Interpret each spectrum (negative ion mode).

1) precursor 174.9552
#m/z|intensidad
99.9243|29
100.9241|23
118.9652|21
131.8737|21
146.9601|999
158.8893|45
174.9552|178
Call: Likely inorganic or metal-containing ion. It comes off at 13.6 min. Collision energy 21.5.

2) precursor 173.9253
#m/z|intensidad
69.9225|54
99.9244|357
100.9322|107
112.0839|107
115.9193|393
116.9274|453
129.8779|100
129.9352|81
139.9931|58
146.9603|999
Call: Likely inorganic or metal-containing ion. It comes off at 13.6 min. Collision energy 21.5.

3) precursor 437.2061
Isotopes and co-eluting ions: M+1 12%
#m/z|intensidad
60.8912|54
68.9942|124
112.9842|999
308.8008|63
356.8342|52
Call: Tentative composition C23H30N2NaO5-. This ion alone may not settle the call. It comes off at 13.6 min. Collision energy 21.5.

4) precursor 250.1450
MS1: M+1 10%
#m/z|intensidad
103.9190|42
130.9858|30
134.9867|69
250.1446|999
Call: Likely inorganic or metal-containing ion. A better scan would help confirm this. It comes off at 13.5 min. Collision energy 21.5.

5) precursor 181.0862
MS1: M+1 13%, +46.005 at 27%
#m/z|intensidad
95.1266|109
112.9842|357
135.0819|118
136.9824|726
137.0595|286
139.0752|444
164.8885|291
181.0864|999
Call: Mass differences fit C2H2O to 139.0752. It comes off at 13.5 min. Collision energy 21.5.

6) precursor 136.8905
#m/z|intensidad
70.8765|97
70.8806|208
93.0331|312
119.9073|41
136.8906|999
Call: Likely inorganic or metal-containing ion. A better scan would help confirm this. The spectrum may be mixed. It comes off at 13.6 min. Collision energy 21.5.

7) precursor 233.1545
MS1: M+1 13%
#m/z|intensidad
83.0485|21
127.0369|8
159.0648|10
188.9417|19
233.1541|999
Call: Tentative composition C15H21O2-. A better scan would help confirm this. It comes off at 13.6 min. Collision energy 21.5.

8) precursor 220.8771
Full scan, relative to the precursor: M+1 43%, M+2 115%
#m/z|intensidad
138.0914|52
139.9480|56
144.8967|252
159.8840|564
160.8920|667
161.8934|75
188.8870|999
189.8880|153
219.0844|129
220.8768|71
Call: Likely inorganic or metal-containing ion. It comes off at 13.6 min. Collision energy 21.5.

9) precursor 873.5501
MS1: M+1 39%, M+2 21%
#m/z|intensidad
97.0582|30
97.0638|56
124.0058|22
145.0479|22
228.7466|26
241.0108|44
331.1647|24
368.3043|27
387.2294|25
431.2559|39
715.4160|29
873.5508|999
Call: Tentative composition C46H82O13P-. It comes off at 13.6 min. Collision energy 21.5.

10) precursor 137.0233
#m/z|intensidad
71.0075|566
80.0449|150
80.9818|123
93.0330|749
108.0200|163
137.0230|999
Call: Mass differences fit CO2 to 93.0330. The spectrum may be mixed. It comes off at 13.7 min. Collision energy 21.5.

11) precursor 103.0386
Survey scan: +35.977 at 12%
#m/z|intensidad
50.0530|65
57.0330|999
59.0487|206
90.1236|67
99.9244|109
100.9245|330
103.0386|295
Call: Mass differences fit CO2 to 59.0487, CH2O2 to 57.0330. It comes off at 13.6 min. Collision energy 21.5.

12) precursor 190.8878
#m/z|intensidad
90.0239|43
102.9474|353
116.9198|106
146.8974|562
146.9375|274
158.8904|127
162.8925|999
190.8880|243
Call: Likely inorganic or metal-containing ion. The spectrum may be mixed. It comes off at 13.6 min. Collision energy 21.5.

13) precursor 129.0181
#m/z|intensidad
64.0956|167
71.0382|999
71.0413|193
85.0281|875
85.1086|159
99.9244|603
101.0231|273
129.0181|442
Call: Mass differences fit CO2 to 85.0281. The spectrum may be mixed. It comes off at 13.6 min. Collision energy 21.5.

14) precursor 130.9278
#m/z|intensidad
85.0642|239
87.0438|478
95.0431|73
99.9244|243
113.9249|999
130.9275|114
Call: Likely inorganic or metal-containing ion. The spectrum may be mixed. It comes off at 13.6 min. Collision energy 21.5.

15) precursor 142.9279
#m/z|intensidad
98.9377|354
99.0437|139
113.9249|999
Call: Likely inorganic or metal-containing ion. The spectrum may be mixed. It comes off at 13.5 min. Collision energy 21.5.

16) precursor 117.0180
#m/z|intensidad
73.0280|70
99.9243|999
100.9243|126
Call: Likely inorganic or metal-containing ion. The spectrum may be mixed. It comes off at 13.6 min. Collision energy 21.5.

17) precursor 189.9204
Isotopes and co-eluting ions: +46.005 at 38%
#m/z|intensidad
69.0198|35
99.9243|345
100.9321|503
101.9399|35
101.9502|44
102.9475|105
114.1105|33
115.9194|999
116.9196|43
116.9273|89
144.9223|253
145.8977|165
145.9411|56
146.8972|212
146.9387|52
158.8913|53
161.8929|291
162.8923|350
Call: Likely inorganic or metal-containing ion. It comes off at 13.6 min. Collision energy 21.5.

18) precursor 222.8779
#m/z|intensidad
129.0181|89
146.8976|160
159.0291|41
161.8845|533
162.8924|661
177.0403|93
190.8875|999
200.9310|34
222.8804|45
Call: Likely inorganic or metal-containing ion. It comes off at 13.5 min. Collision energy 21.5.

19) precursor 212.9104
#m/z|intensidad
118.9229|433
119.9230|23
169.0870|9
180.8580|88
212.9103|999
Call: Likely inorganic or metal-containing ion. It comes off at 13.6 min. Collision energy 21.5.

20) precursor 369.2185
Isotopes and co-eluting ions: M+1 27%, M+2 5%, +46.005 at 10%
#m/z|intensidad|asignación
68.9191|122|
172.1556|139|
224.9492|131|
233.1660|822|C14H21N2O-
295.1816|999|C19H23N2O- (C3H6O2 lost)
321.1137|140|
Call: Tentative composition C22H29N2O3-. It comes off at 13.6 min. Collision energy 21.5.

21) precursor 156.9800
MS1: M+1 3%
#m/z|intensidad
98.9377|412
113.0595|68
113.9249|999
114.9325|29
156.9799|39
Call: Likely inorganic or metal-containing ion. It comes off at 13.6 min. Collision energy 21.5.

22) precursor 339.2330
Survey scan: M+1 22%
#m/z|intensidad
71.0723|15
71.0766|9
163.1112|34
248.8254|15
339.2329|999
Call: Tentative composition C23H31O2-. It comes off at 13.6 min. Collision energy 21.5.

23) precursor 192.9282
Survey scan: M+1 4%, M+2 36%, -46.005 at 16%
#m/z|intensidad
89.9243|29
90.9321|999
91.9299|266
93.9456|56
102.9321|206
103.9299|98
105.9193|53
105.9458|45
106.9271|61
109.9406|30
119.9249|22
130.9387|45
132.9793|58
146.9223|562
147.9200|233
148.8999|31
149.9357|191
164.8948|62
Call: Likely inorganic or metal-containing ion. It comes off at 13.6 min. Collision energy 21.5.

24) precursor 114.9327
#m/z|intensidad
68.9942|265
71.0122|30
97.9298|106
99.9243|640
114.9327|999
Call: Likely inorganic or metal-containing ion. A better scan would help confirm this. It comes off at 13.6 min. Collision energy 21.5.

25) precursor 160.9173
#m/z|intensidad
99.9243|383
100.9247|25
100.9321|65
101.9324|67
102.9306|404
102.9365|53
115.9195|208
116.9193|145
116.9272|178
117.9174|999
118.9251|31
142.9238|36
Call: Likely inorganic or metal-containing ion. The spectrum may be mixed. It comes off at 13.7 min. Collision energy 21.5.

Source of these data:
Sample origin: Solanum lycopersicum
MS platform: Thermo Q Exactive Plus Orbitrap
Study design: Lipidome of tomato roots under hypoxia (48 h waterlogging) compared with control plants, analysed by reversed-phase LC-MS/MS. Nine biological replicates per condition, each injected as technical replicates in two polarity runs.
Sample: material: roots; method: C30 reversed phase, negative mode; strain: Moneymaker; treatment: hypoxia (48 h waterlogging); extract: isopropanol/chloroform/methanol lipid extraction
Project: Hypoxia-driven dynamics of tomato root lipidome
